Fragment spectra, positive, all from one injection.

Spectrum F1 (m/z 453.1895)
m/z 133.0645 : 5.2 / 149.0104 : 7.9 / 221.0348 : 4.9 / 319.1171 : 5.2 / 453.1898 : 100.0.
Composition C24H30NaO7+; not identified further. This ion alone may not settle the call. Retention time: 333 s.

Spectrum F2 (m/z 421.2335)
m/z 131.0012 : 20.9 / 134.9957 : 7.0 / 146.9841 : 30.0 C4H4O4P+ / 149.0128 : 31.8 / 167.0218 : 19.1 / 170.9999 : 6.1 / 185.0422 : 8.3 / 191.0213 : 6.3 / 221.0530 : 23.9 / 321.1452 : 77.7 C12H27NaO6P+ / 419.1849 : 33.3 / 421.2334 : 100.0 C18H39NaO7P+ precursor.
Likely formula C18H39O7P ([M+Na]+, ion C18H39NaO7P+). Class: Organic phosphoric acids and derivatives. A better scan would help confirm this. Estimated probability 0.93. Retention time: 409 s.
Ranked candidates for C18H39O7P [M+Na]+: Tri(butoxyethyl)phosphate, CCCCOCCOP(=O)(OCCOCCCC)OCCOCCCC: 0.16; not listed: 0.84

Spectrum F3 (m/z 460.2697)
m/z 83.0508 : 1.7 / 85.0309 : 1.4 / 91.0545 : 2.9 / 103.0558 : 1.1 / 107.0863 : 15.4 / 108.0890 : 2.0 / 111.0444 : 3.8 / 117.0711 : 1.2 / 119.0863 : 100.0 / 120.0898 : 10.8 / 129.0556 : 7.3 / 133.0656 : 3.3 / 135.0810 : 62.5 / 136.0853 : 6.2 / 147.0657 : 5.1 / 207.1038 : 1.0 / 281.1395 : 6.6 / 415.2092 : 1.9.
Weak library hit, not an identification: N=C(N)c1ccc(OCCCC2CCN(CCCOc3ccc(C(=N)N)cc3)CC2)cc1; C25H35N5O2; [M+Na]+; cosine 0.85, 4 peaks. No confident formula. Low-mass fragments fit 135.0810 C9H11O+, 129.0556 C6H9O3+, 119.0863 C9H11+, 107.0863 C8H11+. Retention time: 349 s.

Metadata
Source given for the study: food metagenome
Instrument: maXis
Sample: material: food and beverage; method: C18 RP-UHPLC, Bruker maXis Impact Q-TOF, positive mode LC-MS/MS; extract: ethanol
Study: Global Foodomics dataset 3500
Keywords: food
MassIVE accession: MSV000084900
